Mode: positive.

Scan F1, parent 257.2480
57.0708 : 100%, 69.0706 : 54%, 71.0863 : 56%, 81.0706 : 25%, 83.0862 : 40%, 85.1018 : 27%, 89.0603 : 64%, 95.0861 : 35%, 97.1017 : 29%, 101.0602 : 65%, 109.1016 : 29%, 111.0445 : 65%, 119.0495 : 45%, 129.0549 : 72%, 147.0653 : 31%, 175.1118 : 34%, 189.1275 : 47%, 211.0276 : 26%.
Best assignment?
Low-mass fragments fit 101.0602 C5H9O2+, 97.1017 C7H13+, 89.0603 C4H9O2+, 85.1018 C6H13+, 83.0862 C6H11+, 71.0863 C5H11+, 69.0706 C5H9+. No confident formula. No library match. Retention time: 11.9 min.

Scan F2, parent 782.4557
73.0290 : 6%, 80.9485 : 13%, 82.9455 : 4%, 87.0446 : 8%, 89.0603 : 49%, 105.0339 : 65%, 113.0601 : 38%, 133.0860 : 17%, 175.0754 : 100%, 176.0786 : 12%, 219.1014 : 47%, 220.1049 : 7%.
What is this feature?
Low-mass fragments fit 113.0601 C6H9O2+, 89.0603 C4H9O2+, 87.0446 C4H7O2+, 73.0290 C3H5O2+. No confident formula. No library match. Retention time: 11.9 min.

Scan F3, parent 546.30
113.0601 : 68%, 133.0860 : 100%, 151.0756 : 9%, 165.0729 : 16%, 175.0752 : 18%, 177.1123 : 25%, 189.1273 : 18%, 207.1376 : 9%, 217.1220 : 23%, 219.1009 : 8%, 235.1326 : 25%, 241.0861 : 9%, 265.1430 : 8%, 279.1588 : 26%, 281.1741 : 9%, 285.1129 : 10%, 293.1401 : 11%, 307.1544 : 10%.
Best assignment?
Low-mass fragments fit 113.0601 C6H9O2+. No confident formula. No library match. Retention time: 11.9 min.

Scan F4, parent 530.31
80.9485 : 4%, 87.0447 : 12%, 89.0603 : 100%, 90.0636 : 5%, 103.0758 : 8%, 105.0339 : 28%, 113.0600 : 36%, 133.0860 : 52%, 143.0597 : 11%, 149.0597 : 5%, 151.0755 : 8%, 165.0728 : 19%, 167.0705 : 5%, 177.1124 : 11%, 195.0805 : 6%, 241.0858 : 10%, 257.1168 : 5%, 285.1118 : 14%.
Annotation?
Low-mass fragments fit 113.0600 C6H9O2+, 103.0758 C5H11O2+, 89.0603 C4H9O2+, 87.0447 C4H7O2+. No confident formula. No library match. Retention time: 11.9 min.

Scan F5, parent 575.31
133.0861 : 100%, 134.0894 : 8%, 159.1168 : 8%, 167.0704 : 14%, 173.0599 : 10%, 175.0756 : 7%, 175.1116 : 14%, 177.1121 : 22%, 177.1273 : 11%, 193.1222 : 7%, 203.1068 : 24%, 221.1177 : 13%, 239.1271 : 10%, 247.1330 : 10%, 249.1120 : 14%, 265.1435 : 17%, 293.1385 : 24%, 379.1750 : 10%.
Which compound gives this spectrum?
No confident formula. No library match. Retention time: 11.9 min.

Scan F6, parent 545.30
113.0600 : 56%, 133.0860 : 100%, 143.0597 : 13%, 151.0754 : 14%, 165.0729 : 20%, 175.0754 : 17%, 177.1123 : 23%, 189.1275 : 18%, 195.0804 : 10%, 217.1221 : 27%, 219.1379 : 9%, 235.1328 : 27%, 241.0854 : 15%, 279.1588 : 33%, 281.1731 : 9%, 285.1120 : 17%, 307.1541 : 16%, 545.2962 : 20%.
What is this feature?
Low-mass fragments fit 113.0600 C6H9O2+. No confident formula. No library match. Retention time: 11.9 min.

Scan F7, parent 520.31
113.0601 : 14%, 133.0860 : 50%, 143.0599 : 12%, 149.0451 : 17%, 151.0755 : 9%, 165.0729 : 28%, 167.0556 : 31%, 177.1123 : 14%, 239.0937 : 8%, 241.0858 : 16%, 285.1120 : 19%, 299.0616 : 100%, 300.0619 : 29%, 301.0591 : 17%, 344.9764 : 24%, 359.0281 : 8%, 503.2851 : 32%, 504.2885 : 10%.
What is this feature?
Low-mass fragments fit 149.0451 C5H9O5+, 113.0601 C6H9O2+. No confident formula. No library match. Retention time: 11.9 min.

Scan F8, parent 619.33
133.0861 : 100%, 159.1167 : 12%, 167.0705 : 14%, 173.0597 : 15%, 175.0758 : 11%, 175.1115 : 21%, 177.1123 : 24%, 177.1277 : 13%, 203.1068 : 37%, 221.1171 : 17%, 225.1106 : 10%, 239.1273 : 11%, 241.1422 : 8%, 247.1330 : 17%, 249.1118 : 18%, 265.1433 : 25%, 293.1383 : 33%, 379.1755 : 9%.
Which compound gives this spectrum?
No confident formula. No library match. Retention time: 11.9 min.

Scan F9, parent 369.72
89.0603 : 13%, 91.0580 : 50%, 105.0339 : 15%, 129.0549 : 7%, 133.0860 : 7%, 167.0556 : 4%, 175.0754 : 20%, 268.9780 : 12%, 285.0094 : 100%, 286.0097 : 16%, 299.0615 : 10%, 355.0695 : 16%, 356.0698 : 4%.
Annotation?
Reads as siloxane background ion. Retention time: 11.9 min.

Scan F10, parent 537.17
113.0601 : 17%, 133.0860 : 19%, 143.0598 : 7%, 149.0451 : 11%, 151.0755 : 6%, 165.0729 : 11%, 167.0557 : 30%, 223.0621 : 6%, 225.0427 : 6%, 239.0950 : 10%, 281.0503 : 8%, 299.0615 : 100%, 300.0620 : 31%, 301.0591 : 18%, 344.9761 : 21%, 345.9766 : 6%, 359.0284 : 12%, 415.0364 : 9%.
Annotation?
Reads as siloxane background ion. Retention time: 11.9 min.

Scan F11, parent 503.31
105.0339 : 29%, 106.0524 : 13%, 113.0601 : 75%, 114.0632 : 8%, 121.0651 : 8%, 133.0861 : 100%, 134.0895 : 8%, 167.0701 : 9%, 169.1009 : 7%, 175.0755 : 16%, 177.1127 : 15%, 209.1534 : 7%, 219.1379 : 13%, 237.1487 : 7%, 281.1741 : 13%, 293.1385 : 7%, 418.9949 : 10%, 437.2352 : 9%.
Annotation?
Low-mass fragments fit 121.0651 C8H9O+, 113.0601 C6H9O2+. No confident formula. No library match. Retention time: 11.9 min.

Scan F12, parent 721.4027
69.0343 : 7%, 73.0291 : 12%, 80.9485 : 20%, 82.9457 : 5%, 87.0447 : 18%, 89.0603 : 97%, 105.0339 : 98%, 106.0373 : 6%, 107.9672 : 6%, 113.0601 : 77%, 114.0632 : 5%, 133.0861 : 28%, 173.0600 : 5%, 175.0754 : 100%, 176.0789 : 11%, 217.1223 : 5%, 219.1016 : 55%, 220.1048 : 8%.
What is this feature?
Low-mass fragments fit 113.0601 C6H9O2+, 89.0603 C4H9O2+, 87.0447 C4H7O2+, 73.0291 C3H5O2+, 69.0343 C4H5O+. No confident formula. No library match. Retention time: 11.9 min.

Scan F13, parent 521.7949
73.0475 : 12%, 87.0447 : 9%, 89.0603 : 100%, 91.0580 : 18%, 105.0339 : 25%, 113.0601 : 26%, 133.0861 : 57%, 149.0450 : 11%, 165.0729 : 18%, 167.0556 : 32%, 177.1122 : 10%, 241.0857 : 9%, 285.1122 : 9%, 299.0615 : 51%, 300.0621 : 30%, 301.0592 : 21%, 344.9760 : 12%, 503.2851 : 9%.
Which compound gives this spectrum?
Low-mass fragments fit 149.0450 C5H9O5+, 113.0601 C6H9O2+, 89.0603 C4H9O2+, 87.0447 C4H7O2+. No confident formula. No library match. Retention time: 11.9 min.

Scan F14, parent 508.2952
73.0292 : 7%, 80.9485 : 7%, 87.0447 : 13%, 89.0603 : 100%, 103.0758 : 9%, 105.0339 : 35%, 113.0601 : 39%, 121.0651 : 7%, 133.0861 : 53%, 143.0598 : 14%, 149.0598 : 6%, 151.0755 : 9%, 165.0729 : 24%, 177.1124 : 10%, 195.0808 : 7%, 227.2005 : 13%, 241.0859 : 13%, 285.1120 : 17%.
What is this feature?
Low-mass fragments fit 121.0651 C8H9O+, 113.0601 C6H9O2+, 103.0758 C5H11O2+, 89.0603 C4H9O2+, 87.0447 C4H7O2+, 73.0292 C3H5O2+. No confident formula. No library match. Retention time: 11.9 min.

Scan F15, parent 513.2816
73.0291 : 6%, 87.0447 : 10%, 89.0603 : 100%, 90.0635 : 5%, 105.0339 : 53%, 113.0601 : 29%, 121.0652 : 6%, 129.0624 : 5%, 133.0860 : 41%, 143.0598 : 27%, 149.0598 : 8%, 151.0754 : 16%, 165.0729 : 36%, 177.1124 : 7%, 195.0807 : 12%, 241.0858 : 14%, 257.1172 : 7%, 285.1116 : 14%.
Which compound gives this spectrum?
Low-mass fragments fit 121.0652 C8H9O+, 113.0601 C6H9O2+, 89.0603 C4H9O2+, 87.0447 C4H7O2+, 73.0291 C3H5O2+. No confident formula. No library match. Retention time: 11.9 min.

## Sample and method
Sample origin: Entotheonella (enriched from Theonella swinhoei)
MS platform: Q Exactive
Dataset: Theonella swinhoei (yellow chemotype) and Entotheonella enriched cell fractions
